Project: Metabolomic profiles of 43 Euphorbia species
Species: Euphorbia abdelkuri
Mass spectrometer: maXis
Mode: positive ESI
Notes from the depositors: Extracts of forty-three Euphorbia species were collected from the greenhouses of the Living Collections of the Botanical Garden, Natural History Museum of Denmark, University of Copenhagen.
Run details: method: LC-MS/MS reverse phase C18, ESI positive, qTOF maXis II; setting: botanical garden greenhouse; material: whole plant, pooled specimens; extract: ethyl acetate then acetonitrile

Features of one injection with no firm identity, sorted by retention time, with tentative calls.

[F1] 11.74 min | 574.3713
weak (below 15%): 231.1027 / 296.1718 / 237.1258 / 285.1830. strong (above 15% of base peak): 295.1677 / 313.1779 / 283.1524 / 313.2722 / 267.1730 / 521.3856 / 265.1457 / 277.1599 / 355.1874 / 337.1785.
Formula: undetermined. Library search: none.

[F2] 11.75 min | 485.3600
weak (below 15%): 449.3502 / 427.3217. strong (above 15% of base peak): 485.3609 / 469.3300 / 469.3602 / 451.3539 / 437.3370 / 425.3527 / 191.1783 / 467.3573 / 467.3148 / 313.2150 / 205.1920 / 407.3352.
The ion is C31H49O4+.

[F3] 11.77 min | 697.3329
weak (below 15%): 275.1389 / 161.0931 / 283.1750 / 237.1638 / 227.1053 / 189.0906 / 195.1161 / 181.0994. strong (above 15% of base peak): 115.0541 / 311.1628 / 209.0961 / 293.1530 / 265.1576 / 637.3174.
Tentative composition C42H49O9+.
Peak formulas, by exact mass: 115.0541: C9H7+; 181.0994: C14H13+; 189.0906: C12H13O2+; 195.1161: C15H15+; 227.1053: C15H15O2+; 265.1576: C19H21O+; 293.1530: C20H21O2+; 311.1628: C20H23O3+

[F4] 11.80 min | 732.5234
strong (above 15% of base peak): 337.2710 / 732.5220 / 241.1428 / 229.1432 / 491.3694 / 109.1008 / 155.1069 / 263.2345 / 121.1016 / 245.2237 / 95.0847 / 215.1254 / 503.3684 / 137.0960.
Low-mass fragments fit 109.1008 C8H13+, 95.0847 C7H11+. Formula: undetermined. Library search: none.

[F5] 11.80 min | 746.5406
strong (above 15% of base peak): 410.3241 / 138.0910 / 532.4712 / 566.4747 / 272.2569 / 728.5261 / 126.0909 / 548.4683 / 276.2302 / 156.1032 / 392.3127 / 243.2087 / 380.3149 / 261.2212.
A weak lead: HexCer 34:2;O5, C40H75NO11, [M+H]+.
Peak formulas, by exact mass: 126.0909: C7H12NO+; 138.0910: C8H12NO+; 243.2087: C18H27+; 272.2569: C16H34NO2+; 276.2302: C18H30NO+; 380.3149: C23H42NO3+; 392.3127: C24H42NO3+; 410.3241: C24H44NO4+; 532.4712: C34H62NO3+; 566.4747: C34H64NO5+ (loss of C6H12O6); 728.5261: C40H74NO10+ (loss of H2O)

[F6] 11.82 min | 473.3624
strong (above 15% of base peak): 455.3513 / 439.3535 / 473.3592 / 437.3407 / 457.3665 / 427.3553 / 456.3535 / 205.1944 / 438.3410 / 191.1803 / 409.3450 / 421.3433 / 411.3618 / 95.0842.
Tentative composition C30H49O4+. Another ion of the same compound would help confirm this.

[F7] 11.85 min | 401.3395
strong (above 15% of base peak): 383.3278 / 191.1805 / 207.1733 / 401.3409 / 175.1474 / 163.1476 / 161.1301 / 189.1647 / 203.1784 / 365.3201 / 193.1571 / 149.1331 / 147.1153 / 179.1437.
Likely formula C27H44O2 ([M+H]+, ion C27H45O2+).
Possible structures for C27H44O2 [M+H]+ (probability): CC1(C)C(O)CCC2(C)C1CCC1(C)C2CCC2C1(C)CCC1(C)CCC3OC321 0.10; CC12CCC(=O)C1C1CCC3C4(C)CCC(O)C(C)(C)C4CCC3(C)C1(C)CC2 0.09; something else 0.81
Peak formulas, by exact mass: 147.1153: C11H15+; 163.1476: C12H19+; 175.1474: C13H19+; 193.1571: C13H21O+; 203.1784: C15H23+ (loss of C12H22O2); 207.1733: C14H23O+ (loss of C13H22O); 383.3278: C27H43O+ (loss of H2O); 401.3409: C27H45O2+ precursor

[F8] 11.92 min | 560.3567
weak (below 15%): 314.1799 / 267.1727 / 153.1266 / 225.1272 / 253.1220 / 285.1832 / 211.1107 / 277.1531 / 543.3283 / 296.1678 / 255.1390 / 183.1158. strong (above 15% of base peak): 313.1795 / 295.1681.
Tentative composition C32H50NO7+. The call may need more than this one scan.

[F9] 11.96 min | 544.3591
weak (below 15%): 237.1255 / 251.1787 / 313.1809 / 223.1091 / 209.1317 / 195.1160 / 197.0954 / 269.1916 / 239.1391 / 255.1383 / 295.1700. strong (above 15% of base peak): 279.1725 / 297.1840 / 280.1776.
Tentative composition C32H50NO6+. Another ion of the same compound would help confirm this.
Peak formulas, by exact mass: 195.1160: C15H15+; 197.0954: C14H13O+; 209.1317: C16H17+; 237.1255: C17H17O+; 251.1787: C19H23+; 279.1725: C20H23O+; 297.1840: C20H25O2+

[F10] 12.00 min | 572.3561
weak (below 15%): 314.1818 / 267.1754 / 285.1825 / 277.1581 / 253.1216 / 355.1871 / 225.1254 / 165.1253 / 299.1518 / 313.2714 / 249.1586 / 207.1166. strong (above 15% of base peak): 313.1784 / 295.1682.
Tentative composition C33H50NO7+.
Peak formulas, by exact mass: 253.1216: C17H17O2+; 277.1581: C20H21O+; 285.1825: C19H25O2+; 295.1682: C20H23O2+; 313.1784: C20H25O3+; 355.1871: C22H27O4+

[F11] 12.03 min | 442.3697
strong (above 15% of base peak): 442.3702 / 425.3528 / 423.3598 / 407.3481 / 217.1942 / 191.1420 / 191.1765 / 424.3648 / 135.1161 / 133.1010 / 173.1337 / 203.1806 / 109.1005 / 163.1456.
Low-mass fragments fit 135.1161 C10H15+, 133.1010 C10H13+, 109.1005 C8H13+. Formula: undetermined. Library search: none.

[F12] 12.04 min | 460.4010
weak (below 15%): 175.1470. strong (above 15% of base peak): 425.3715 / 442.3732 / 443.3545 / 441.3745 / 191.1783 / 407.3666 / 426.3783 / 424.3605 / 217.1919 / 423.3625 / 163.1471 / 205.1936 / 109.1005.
Low-mass fragments fit 163.1471 C12H19+, 109.1005 C8H13+. Formula: undetermined. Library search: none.

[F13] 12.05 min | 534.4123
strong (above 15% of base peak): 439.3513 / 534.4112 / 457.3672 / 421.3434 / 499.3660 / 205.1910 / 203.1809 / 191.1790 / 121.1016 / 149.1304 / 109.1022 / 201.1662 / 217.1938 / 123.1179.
The ion is C32H56NO5+.

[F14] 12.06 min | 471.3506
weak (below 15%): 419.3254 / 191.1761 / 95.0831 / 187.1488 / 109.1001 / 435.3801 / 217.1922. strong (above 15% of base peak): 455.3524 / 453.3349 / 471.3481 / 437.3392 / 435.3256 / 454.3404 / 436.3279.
Low-mass fragments fit 109.1001 C8H13+. Formula: undetermined. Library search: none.

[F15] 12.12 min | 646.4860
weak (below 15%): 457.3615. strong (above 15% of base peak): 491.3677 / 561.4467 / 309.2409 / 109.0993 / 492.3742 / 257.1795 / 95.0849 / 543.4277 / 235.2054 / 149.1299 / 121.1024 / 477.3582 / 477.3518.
Low-mass fragments fit 95.0849 C7H11+. Formula: undetermined. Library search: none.
